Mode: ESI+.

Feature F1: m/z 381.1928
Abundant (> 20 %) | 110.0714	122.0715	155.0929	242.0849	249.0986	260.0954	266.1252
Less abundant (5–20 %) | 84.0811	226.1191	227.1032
Fragments with one fitting formula: 155.0929 C6H11N4O+, 122.0715 C6H8N3+, 110.0714 C5H8N3+, 84.0811 C5H10N+. Possible markers: 110.0714 (histidine immonium). No confident formula. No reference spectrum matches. It comes off at 0.6 min.

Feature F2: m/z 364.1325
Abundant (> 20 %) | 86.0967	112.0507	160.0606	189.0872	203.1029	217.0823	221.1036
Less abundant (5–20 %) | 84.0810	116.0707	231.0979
Fragments with one fitting formula: 116.0707 C5H10NO2+, 112.0507 C4H6N3O+, 86.0967 C5H12N+, 84.0810 C5H10N+. Possible markers: 86.0967 (leucine or isoleucine immonium), 84.0810 (lysine or pipecolate immonium). No confident formula. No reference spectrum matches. It comes off at 0.6 min.

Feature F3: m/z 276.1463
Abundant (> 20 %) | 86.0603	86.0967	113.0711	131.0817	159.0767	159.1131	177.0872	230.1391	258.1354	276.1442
Precursor loses H2O to 258.1354. Fragments with one fitting formula: 159.1131 C7H15N2O2+, 131.0817 C5H11N2O2+, 113.0711 C5H9N2O+, 86.0967 C5H12N+, 86.0603 C4H8NO+. Possible markers: 86.0967 (leucine or isoleucine immonium). No confident formula. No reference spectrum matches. It comes off at 0.7 min.

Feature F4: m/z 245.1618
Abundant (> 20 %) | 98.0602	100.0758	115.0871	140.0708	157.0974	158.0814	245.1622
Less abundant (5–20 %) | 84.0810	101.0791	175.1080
Ion C10H21N4O3+, likely [M+H]+ of C10H20N4O3; structure open. A better scan would help confirm this. It comes off at 0.7 min.
Fragment ions: 84.0810: C5H10N+; 98.0602: C5H8NO+; 100.0758: C5H10NO+; 115.0871: C5H11N2O+; 140.0708: C7H10NO2+; 157.0974: C7H13N2O2+ (loss of C3H8N2O); 158.0814: C7H12NO3+ (loss of C3H9N3); 175.1080: C7H15N2O3+ (loss of C3H6N2); 245.1622: precursor
Candidates for C10H20N4O3 [M+H]+, with the chance of each: CN=C(NC)NCCCC(NC(C)=O)C(=O)O (in silico), p=18%; none of these, p=82%

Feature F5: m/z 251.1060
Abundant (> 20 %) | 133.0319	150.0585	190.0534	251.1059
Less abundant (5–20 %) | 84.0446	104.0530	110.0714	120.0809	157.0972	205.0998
[M+H]+ of C9H18N2O4S; a weak lead is Thr-Met, CSCCC(NC(=O)C(N)C(C)O)C(=O)O or something close to it. It comes off at 0.7 min.
Fragment ions: 84.0446: C4H6NO+; 104.0530: C4H10NS+; 120.0809: C8H10N+; 133.0319: C5H9O2S+; 150.0585: C5H12NO2S+; 157.0972: C7H13N2O2+ (loss of C2H6O2S); 190.0534: C7H12NO3S+ (loss of C2H7NO); 251.1059: precursor
Candidates for C9H18N2O4S [M+H]+, with the chance of each: Thr-Met, CSCCC(NC(=O)C(N)C(C)O)C(=O)O, p=36%; none of these, p=64%

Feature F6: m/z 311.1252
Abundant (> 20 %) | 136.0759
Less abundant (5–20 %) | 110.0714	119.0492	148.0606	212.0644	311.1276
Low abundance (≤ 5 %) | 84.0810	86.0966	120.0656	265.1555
Likely tyrosylglutamic acid, NC(Cc1ccc(O)cc1)C(=O)NC(CCC(=O)O)C(=O)O or a close isomer (C14H18N2O6, [M+H]+). Likely class: Carboxylic acids and derivatives. It comes off at 0.7 min.
Fragment ions: 84.0810: C5H10N+; 86.0966: C5H12N+; 119.0492: C8H7O+; 120.0656: C4H10NO3+; 136.0759: C8H10NO+; 148.0606: C5H10NO4+; 311.1276: precursor
Candidates for C14H18N2O6 [M+H]+, with the chance of each: tyrosylglutamic acid, NC(Cc1ccc(O)cc1)C(=O)NC(CCC(=O)O)C(=O)O, p=73%; none of these, p=27%

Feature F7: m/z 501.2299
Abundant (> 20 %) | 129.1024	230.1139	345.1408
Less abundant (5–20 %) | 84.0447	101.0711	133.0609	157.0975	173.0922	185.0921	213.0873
Fragments with one fitting formula: 173.0922 C7H13N2O3+, 157.0975 C7H13N2O2+, 129.1024 C6H13N2O+, 101.0711 C4H9N2O+, 84.0447 C4H6NO+. No confident formula. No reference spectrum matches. It comes off at 0.7 min.

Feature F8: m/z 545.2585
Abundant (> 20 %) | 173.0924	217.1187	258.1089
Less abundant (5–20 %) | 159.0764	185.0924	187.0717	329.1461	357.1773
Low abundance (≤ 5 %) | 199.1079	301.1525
Fragments with one fitting formula: 173.0924 C7H13N2O3+, 159.0764 C6H11N2O3+. No confident formula. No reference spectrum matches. It comes off at 0.7 min.

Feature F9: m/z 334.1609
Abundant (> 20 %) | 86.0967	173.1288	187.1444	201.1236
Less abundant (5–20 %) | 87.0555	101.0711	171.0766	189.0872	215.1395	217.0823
Ion C13H24N3O7+, likely [M+H]+ of C13H23N3O7; structure open. Likely class: Polypeptides. It comes off at 0.8 min.
Fragment ions: 86.0967: C5H12N+; 87.0555: C3H7N2O+; 101.0711: C4H9N2O+; 171.0766: C7H11N2O3+; 173.1288: C8H17N2O2+; 187.1444: C9H19N2O2+; 189.0872: C7H13N2O4+; 201.1236: C9H17N2O3+; 215.1395: C10H19N2O3+; 217.0823: C8H13N2O5+
Candidates for C13H23N3O7 [M+H]+, with the chance of each: Ser-Leu-Asp, CC(C)CC(NC(=O)C(N)CO)C(=O)NC(CC(=O)O)C(=O)O, p=11%; Ser-Ile-Asp, CCC(C)C(NC(=O)C(N)CO)C(=O)NC(CC(=O)O)C(=O)O, p=3%; none of these, p=86%

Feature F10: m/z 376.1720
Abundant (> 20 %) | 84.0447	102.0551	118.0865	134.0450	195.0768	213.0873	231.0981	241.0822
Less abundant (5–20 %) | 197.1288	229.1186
[M+H]+ of C15H25N3O8; a weak lead is Glu-Glu-Val, CC(C)C(NC(=O)C(CCC(=O)O)NC(=O)C(N)CCC(=O)O)C(=O)O or something close to it. It comes off at 0.9 min.
Fragment ions: 84.0447: C4H6NO+; 102.0551: C4H8NO2+; 118.0865: C5H12NO2+; 134.0450: C4H8NO4+; 195.0768: C9H11N2O3+; 197.1288: C10H17N2O2+; 213.0873: C9H13N2O4+; 229.1186: C10H17N2O4+; 231.0981: C9H15N2O5+; 241.0822: C10H13N2O5+
Candidates for C15H25N3O8 [M+H]+, with the chance of each: Glu-Glu-Val, CC(C)C(NC(=O)C(CCC(=O)O)NC(=O)C(N)CCC(=O)O)C(=O)O, p=55%; none of these, p=45%

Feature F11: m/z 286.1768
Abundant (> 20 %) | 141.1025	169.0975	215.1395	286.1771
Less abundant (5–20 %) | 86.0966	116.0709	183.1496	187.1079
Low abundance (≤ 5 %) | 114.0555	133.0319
[M+H]+ of C13H23N3O4; a weak lead is Ala-Pro-Val, CC(N)C(=O)N1CCCC1C(=O)NC(C(=O)O)C(C)C or something close to it. It comes off at 0.9 min.
Fragment ions: 86.0966: C5H12N+; 116.0709: C5H10NO2+; 141.1025: C7H13N2O+; 169.0975: C8H13N2O2+; 183.1496: C10H19N2O+; 187.1079: C8H15N2O3+ (loss of C5H9NO); 215.1395: C10H19N2O3+ (loss of C3H5NO); 286.1771: precursor
Candidates for C13H23N3O4 [M+H]+, with the chance of each: Ala-Pro-Val, CC(N)C(=O)N1CCCC1C(=O)NC(C(=O)O)C(C)C, p=67%; none of these, p=33%

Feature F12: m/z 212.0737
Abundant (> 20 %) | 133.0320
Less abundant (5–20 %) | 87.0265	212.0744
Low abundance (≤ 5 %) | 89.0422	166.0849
Ion C10H14NO2S+, likely [M]+ of C10H14NO2S; structure open. It comes off at 0.9 min.
Fragment ions: 87.0265: C4H7S+; 89.0422: C4H9S+; 133.0320: C5H9O2S+ (loss of C5H5N); 212.0744: precursor
Candidates for C10H14NO2S [M]+, with the chance of each: CSCCC(C(=O)O)[n+]1ccccc1 (in silico), p=23%; none of these, p=77%

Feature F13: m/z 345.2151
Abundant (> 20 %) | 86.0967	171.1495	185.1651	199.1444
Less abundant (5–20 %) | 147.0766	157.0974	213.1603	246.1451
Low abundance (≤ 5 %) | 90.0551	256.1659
Fragments with one fitting formula: 171.1495 C9H19N2O+, 157.0974 C7H13N2O2+, 147.0766 C5H11N2O3+, 86.0967 C5H12N+. Possible markers: 86.0967 (leucine or isoleucine immonium). No confident formula. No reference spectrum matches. It comes off at 0.9 min.

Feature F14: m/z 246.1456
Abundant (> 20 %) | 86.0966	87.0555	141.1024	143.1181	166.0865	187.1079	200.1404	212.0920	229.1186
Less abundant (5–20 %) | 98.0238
Ion C10H20N3O4+, likely [M+H]+ of C10H19N3O4; structure open. It comes off at 0.9 min.
Fragment ions: 86.0966: C5H12N+; 87.0555: C3H7N2O+; 98.0238: C4H4NO2+; 141.1024: C7H13N2O+; 143.1181: C7H15N2O+; 166.0865: C9H12NO2+ (loss of CH8N2O2); 187.1079: C8H15N2O3+ (loss of C2H5NO); 200.1404: C9H18N3O2+ (loss of CH2O2); 229.1186: C10H17N2O4+ (loss of NH3)

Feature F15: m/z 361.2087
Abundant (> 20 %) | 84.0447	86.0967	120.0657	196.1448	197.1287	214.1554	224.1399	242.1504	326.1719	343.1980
Ion C15H29N4O6+, likely [M+H]+ of C15H28N4O6; structure open. It comes off at 0.9 min.
Fragment ions: 84.0447: C4H6NO+; 86.0967: C5H12N+; 120.0657: C4H10NO3+; 196.1448: C10H18N3O+; 197.1287: C10H17N2O2+; 214.1554: C10H20N3O2+; 224.1399: C11H18N3O2+; 242.1504: C11H20N3O3+; 326.1719: C15H24N3O5+ (loss of H2O + NH3); 343.1980: C15H27N4O5+ (loss of H2O)
Candidates for C15H28N4O6 [M+H]+, with the chance of each: Gln-Leu-Thr, CC(C)CC(NC(=O)C(N)CCC(N)=O)C(=O)NC(C(=O)O)C(C)O, p=11%; Gln-Ile-Thr, CCC(C)C(NC(=O)C(N)CCC(N)=O)C(=O)NC(C(=O)O)C(C)O, p=8%; none of these, p=81%

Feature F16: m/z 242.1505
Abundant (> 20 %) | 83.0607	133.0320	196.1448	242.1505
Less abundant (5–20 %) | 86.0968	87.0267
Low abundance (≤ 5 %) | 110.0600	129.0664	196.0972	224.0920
Best ion formula, uncertain: C11H20N3O3+. May be an in-source fragment. It comes off at 0.9 min.
Fragment ions: 83.0607: C4H7N2+; 86.0968: C5H12N+; 110.0600: C6H8NO+; 129.0664: C5H9N2O2+; 196.0972: C10H14NO3+ (loss of CH6N2); 196.1448: C10H18N3O+ (loss of CH2O2); 242.1505: precursor

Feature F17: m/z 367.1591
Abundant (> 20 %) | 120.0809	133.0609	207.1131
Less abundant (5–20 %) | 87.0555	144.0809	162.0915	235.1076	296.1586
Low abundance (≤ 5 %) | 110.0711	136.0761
Fragments with one fitting formula: 144.0809 C10H10N+, 120.0809 C8H10N+, 87.0555 C3H7N2O+. Possible markers: 120.0809 (phenylalanine immonium). Formula candidates: C14H24N4NaO6+ 0.09. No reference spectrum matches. It comes off at 0.9 min.

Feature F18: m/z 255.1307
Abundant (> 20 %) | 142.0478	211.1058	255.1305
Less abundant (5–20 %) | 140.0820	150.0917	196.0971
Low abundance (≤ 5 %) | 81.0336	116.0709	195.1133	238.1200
[M+Na]+ of C10H20N2O4; a weak lead is Thr-Ile, CCC(C)C(NC(=O)C(N)C(C)O)C(=O)O or something close to it. Likely class: Carboxylic acids and derivatives. It comes off at 1.0 min.
Fragment ions: 81.0336: C5H5O+; 116.0709: C5H10NO2+; 142.0478: C4H9NNaO3+; 150.0917: C9H12NO+; 195.1133: C10H15N2O2+ (loss of H5NaO2); 196.0971: C10H14NO3+ (loss of H6NNaO); 211.1058: C8H16N2NaO3+ (loss of C2H4O); 255.1305: precursor

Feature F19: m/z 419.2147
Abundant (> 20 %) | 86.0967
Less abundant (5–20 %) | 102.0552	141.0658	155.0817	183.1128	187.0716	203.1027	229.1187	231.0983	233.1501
Ion C17H31N4O8+, likely [M+H]+ of C17H30N4O8; structure open. It comes off at 1.0 min.
Fragment ions: 86.0967: C5H12N+; 102.0552: C4H8NO2+; 141.0658: C6H9N2O2+; 155.0817: C7H11N2O2+; 183.1128: C9H15N2O2+; 187.0716: C7H11N2O4+; 203.1027: C8H15N2O4+; 229.1187: C10H17N2O4+; 231.0983: C9H15N2O5+; 233.1501: C10H21N2O4+

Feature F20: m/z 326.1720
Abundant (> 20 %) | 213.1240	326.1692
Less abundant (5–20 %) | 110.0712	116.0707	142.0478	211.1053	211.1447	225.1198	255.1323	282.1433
Fragments with one fitting formula: 116.0707 C5H10NO2+, 110.0712 C5H8N3+. Possible markers: 110.0712 (histidine immonium). No confident formula. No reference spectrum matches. It comes off at 1.0 min.

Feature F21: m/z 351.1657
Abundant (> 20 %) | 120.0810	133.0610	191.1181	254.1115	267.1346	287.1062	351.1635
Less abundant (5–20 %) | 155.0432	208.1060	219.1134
Fragments with one fitting formula: 120.0810 C8H10N+. Possible markers: 120.0810 (phenylalanine immonium). No confident formula. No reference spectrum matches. It comes off at 1.0 min.

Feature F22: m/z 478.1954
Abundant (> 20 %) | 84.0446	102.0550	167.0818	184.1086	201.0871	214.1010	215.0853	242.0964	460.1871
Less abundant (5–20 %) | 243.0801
Fragments with one fitting formula: 167.0818 C8H11N2O2+, 102.0550 C4H8NO2+, 84.0446 C4H6NO+. Possible markers: 84.0446 (glutamate or glutamine fragment). No confident formula. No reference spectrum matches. It comes off at 1.1 min.

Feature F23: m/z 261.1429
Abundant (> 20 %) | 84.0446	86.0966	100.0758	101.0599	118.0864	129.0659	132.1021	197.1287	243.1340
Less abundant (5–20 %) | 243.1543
Fragments with one fitting formula: 132.1021 C6H14NO2+, 129.0659 C5H9N2O2+, 118.0864 C5H12NO2+, 101.0599 C5H9O2+, 100.0758 C5H10NO+, 86.0966 C5H12N+, 84.0446 C4H6NO+. Possible markers: 86.0966 (leucine or isoleucine immonium), 84.0446 (glutamate or glutamine fragment). No confident formula. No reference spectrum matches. It comes off at 1.1 min.

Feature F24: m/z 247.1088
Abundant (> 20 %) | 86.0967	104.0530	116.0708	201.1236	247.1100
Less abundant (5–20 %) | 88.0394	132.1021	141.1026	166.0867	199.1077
Fragments with one fitting formula: 141.1026 C7H13N2O+, 88.0394 C3H6NO2+. No confident formula. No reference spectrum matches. It comes off at 1.1 min.

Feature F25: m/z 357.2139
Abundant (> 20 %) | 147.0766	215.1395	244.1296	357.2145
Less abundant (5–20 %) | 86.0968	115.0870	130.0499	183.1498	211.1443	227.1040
[M+H]+ of C16H28N4O5; a weak lead is Ile-Pro-Gln, CCC(C)C(N)C(=O)N1CCCC1C(=O)NC(CCC(N)=O)C(=O)O or something close to it. It comes off at 1.1 min.
Fragment ions: 86.0968: C5H12N+; 115.0870: C5H11N2O+; 130.0499: C5H8NO3+; 147.0766: C5H11N2O3+; 183.1498: C10H19N2O+; 211.1443: C11H19N2O2+; 215.1395: C10H19N2O3+; 227.1040: C10H15N2O4+; 244.1296: C10H18N3O4+; 357.2145: precursor
Candidates for C16H28N4O5 [M+H]+, with the chance of each: Ile-Pro-Gln, CCC(C)C(N)C(=O)N1CCCC1C(=O)NC(CCC(N)=O)C(=O)O, p=26%; Leu-Pro-Gln, CC(C)CC(N)C(=O)N1CCCC1C(=O)NC(CCC(N)=O)C(=O)O, p=9%; none of these, p=65%

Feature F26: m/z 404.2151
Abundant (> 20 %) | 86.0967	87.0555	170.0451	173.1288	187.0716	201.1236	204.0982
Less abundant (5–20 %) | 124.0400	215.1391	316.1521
Best ion formula, uncertain: C16H30N5O7+. It comes off at 1.1 min.
Fragment ions: 86.0967: C5H12N+; 87.0555: C3H7N2O+; 124.0400: C6H6NO2+; 170.0451: C7H8NO4+; 173.1288: C8H17N2O2+; 187.0716: C7H11N2O4+; 201.1236: C9H17N2O3+; 204.0982: C7H14N3O4+; 215.1391: C10H19N2O3+
Candidates for C16H29N5O7 [M+H]+, with the chance of each: CC(C)CC(NC(=O)C(N)CO)C(=O)NCC(=O)NC(CCC(N)=O)C(=O)O, p=14%; CC(C)CC(NC(=O)C(N)CO)C(=O)NC(CC(N)=O)C(=O)NC(C)C(=O)O (in silico), p=3%; none of these, p=83%

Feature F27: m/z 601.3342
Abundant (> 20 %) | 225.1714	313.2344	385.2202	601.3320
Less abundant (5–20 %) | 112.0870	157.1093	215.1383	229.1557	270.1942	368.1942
Fragments with one fitting formula: 112.0870 C5H10N3+. No confident formula. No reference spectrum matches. It comes off at 1.2 min.

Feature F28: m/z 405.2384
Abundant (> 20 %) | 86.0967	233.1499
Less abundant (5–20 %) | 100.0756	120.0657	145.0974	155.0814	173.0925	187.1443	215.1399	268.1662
Fragments with one fitting formula: 173.0925 C7H13N2O3+, 145.0974 C6H13N2O2+, 120.0657 C4H10NO3+, 86.0967 C5H12N+. Possible markers: 86.0967 (leucine or isoleucine immonium). Formula candidates: C22H33N2O5+ 0.30. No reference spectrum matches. It comes off at 1.2 min.

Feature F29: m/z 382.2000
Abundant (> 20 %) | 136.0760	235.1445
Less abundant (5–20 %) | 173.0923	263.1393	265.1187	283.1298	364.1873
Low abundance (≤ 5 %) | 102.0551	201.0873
Ion C18H28N3O6+, likely [M+H]+ of C18H27N3O6; structure open. It comes off at 1.3 min.
Fragment ions: 136.0760: C8H10NO+; 173.0923: C7H13N2O3+; 235.1445: C13H19N2O2+; 263.1393: C14H19N2O3+; 265.1187: C13H17N2O4+; 283.1298: C13H19N2O5+ (loss of C5H9NO); 364.1873: C18H26N3O5+ (loss of H2O)
Candidates for C18H27N3O6 [M+H]+, with the chance of each: Val-Tyr-Thr, CC(C)C(N)C(=O)NC(Cc1ccc(O)cc1)C(=O)NC(C(=O)O)C(C)O, p=30%; none of these, p=70%

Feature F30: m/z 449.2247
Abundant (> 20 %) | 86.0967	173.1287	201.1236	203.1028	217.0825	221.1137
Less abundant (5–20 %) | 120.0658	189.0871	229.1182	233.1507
Formula candidates: C18H33N4O9+ 0.53. The first would be C18H32N4O9 as [M+H]+. If C18H33N4O9+: fragment formulas: 233.1507 C10H21N2O4+, 229.1182 C10H17N2O4+, 221.1137 C8H17N2O5+, 217.0825 C8H13N2O5+, 203.1028 C8H15N2O4+, 201.1236 C9H17N2O3+, 189.0871 C7H13N2O4+, 173.1287 C8H17N2O2+, 120.0658 C4H10NO3+, 86.0967 C5H12N+. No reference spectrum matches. It comes off at 1.3 min.

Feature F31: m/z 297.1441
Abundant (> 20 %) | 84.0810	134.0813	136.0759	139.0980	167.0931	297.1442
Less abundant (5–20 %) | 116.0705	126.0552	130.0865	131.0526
Best ion formula, uncertain: C14H21N2O5+. It comes off at 1.3 min.
Fragment ions: 84.0810: C5H10N+; 116.0705: C5H10NO2+; 126.0552: C6H8NO2+; 130.0865: C6H12NO2+; 134.0813: C5H12NO3+; 136.0759: C8H10NO+; 297.1442: precursor

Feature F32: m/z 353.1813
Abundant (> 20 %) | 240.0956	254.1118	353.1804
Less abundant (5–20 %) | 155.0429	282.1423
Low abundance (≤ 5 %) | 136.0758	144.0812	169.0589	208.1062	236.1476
Ion C14H26N4NaO5+, likely [M+Na]+ of C14H26N4O5; structure open. Another ion of the same compound would help confirm this. It comes off at 1.4 min.
Fragment ions: 136.0758: C8H10NO+; 144.0812: C10H10N+; 155.0429: C4H8N2NaO3+; 169.0589: C5H10N2NaO3+; 208.1062: C8H15N3NaO2+; 240.0956: C8H15N3NaO4+; 254.1118: C9H17N3NaO4+ (loss of C5H9NO); 282.1423: C11H21N3NaO4+ (loss of C3H5NO); 353.1804: precursor

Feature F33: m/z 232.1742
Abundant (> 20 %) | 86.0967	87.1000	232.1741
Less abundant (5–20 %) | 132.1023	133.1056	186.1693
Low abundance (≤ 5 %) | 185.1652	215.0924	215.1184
Ion C11H23N2O3+, likely [M+H]+ of C11H22N2O3; structure open. The selected precursor is its M+1 isotope peak. It comes off at 1.5 min.

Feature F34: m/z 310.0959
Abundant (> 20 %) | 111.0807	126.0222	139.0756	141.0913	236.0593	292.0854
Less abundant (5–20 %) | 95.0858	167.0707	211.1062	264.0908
Precursor loses H2O to 292.0854, CH2O2 to 264.0908. Formula candidates: C11H20NO7S+ 0.72; C14H17ClN3O3+ 0.24. The first would be C11H19NO7S as [M+H]+. If C11H20NO7S+: peaks explained: 292.0854 C11H18NO6S+, 264.0908 C10H18NO5S+, 236.0593 C8H14NO5S+, 167.0707 C9H11O3+, 141.0913 C8H13O2+, 139.0756 C8H11O2+, 126.0222 C2H8NO3S+, 111.0807 C7H11O+, 95.0858 C7H11+. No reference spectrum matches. It comes off at 1.5 min.

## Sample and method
Source: Mus musculus
Acquired on: Q Exactive
Study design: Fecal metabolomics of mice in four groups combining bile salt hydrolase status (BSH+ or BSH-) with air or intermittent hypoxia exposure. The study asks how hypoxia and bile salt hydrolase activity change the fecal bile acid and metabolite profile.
Material: feces
Project: IHCair BSH mouse fecal QE
Keywords: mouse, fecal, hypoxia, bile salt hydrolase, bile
